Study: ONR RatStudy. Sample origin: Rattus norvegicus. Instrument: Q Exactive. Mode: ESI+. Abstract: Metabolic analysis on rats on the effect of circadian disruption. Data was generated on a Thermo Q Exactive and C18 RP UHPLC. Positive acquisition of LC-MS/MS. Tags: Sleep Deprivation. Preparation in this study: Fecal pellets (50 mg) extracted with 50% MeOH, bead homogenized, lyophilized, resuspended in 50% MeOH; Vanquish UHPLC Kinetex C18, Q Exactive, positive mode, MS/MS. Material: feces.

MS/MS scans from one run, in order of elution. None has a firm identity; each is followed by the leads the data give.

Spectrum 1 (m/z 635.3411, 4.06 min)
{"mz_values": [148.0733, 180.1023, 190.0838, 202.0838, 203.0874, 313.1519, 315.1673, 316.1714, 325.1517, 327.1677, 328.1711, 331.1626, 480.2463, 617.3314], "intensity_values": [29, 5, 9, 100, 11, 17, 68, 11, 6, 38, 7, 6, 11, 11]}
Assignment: Best ion formula, uncertain: C33H48N4NaO7+. Confidence 0.69.
Peaks:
- m/z 617.3314 C33H46N4NaO6+
- m/z 202.0838 C10H13NNaO2+
- m/z 190.0838 C9H13NNaO2+
- m/z 180.1023 C10H14NO2+
- m/z 148.0733 C7H11NNaO+

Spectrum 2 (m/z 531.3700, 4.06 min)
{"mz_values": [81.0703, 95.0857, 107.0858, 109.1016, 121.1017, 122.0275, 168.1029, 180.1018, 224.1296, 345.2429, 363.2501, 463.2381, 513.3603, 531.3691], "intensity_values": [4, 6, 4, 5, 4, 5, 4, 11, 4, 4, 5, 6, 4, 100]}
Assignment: Best ion formula, uncertain: C32H51O6+. A better scan would help confirm this. Confidence 0.63.
Peaks:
- m/z 531.3691 C32H51O6+ precursor
- m/z 513.3603 C32H49O5+
- m/z 345.2429 C22H33O3+
- m/z 109.1016 C8H13+
- m/z 107.0858 C8H11+
- m/z 95.0857 C7H11+
- m/z 81.0703 C6H9+

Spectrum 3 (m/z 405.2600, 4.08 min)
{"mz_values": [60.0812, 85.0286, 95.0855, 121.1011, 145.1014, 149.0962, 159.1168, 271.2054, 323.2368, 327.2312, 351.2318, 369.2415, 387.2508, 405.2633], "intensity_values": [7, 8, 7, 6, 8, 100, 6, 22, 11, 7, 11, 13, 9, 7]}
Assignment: Best ion formula, uncertain: C24H37O5+. Confidence 0.69.
Peaks:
- m/z 405.2633 C24H37O5+ precursor
- m/z 387.2508 C24H35O4+
- m/z 369.2415 C24H33O3+
- m/z 351.2318 C24H31O2+
- m/z 327.2312 C22H31O2+
- m/z 323.2368 C23H31O+
- m/z 271.2054 C19H27O+
- m/z 159.1168 C12H15+
- m/z 149.0962 C10H13O+
- m/z 145.1014 C11H13+
- m/z 95.0855 C7H11+
- m/z 85.0286 C4H5O2+

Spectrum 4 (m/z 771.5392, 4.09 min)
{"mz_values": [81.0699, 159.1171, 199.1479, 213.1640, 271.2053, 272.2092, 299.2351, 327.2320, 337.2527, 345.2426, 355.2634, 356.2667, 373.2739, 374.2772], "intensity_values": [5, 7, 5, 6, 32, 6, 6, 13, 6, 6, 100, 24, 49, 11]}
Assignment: Fragments with one fitting formula: 159.1171 C12H15+, 81.0699 C6H9+. Formula: undetermined. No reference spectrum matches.

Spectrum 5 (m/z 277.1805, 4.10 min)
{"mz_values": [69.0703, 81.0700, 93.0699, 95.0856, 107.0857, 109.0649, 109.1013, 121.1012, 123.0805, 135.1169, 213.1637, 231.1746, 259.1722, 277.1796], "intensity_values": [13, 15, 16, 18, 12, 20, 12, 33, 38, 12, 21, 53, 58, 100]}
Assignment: The ion is C17H25O3+. Confidence 0.99.
Candidates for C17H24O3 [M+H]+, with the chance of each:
- 13-Keto-8(14)-Podocarpen-18-oic acid, CC1(C(=O)O)CCCC2(C)C3CCC(=O)C=C3CCC12: 0.10
- other: 0.90
Peaks:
- m/z 277.1796 C17H25O3+ precursor
- m/z 231.1746 C16H23O+
- m/z 213.1637 C16H21+
- m/z 135.1169 C10H15+
- m/z 123.0805 C8H11O+
- m/z 109.1013 C8H13+
- m/z 109.0649 C7H9O+
- m/z 107.0857 C8H11+
- m/z 95.0856 C7H11+
- m/z 93.0699 C7H9+
- m/z 81.0700 C6H9+
- m/z 69.0703 C5H9+

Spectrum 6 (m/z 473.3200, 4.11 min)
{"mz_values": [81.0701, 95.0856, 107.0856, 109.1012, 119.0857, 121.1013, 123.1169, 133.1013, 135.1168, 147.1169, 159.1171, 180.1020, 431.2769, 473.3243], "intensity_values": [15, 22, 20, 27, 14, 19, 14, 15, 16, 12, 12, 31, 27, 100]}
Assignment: Likely formula C27H46O5 ([M+Na]+, ion C27H46NaO5+). Confidence 0.72.
Candidates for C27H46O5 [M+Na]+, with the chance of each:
- CC(C)OC(=O)CCC(C)C1CCC2C3C(O)C(O)C4CC(O)CCC4(C)C3CCC12C: 0.14
- CCCOC(=O)CCC(C)C1CCC2C3C(O)CC4CC(O)CCC4(C)C3CC(O)C12C: 0.03
- other: 0.83
Peaks:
- m/z 473.3243 C27H46NaO5+ precursor
- m/z 431.2769 C24H40NaO5+
- m/z 159.1171 C12H15+
- m/z 147.1169 C11H15+
- m/z 135.1168 C10H15+
- m/z 133.1013 C10H13+
- m/z 123.1169 C9H15+
- m/z 119.0857 C9H11+
- m/z 109.1012 C8H13+
- m/z 107.0856 C8H11+
- m/z 95.0856 C7H11+
- m/z 81.0701 C6H9+

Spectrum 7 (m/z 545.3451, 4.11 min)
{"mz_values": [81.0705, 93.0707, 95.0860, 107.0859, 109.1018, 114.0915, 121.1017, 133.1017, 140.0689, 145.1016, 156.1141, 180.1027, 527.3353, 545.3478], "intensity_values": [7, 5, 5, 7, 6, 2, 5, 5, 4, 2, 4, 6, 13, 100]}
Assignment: Best ion formula, uncertain: C32H49O7+. A better scan would help confirm this. Confidence 0.72.
Peaks:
- m/z 545.3478 C32H49O7+ precursor
- m/z 527.3353 C32H47O6+
- m/z 145.1016 C11H13+
- m/z 133.1017 C10H13+
- m/z 109.1018 C8H13+
- m/z 107.0859 C8H11+
- m/z 95.0860 C7H11+
- m/z 93.0707 C7H9+
- m/z 81.0705 C6H9+

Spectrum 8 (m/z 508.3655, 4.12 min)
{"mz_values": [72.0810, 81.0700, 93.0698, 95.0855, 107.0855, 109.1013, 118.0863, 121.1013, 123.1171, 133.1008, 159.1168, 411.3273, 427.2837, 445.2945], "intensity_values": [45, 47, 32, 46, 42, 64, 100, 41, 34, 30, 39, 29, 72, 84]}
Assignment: Best ion formula, uncertain: C29H50NO6+. Confidence 0.77.
Peaks:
- m/z 445.2945 C27H41O5+
- m/z 427.2837 C27H39O4+
- m/z 411.3273 C28H43O2+
- m/z 159.1168 C12H15+
- m/z 133.1008 C10H13+
- m/z 123.1171 C9H15+
- m/z 109.1013 C8H13+
- m/z 107.0855 C8H11+
- m/z 95.0855 C7H11+
- m/z 93.0698 C7H9+
- m/z 81.0700 C6H9+
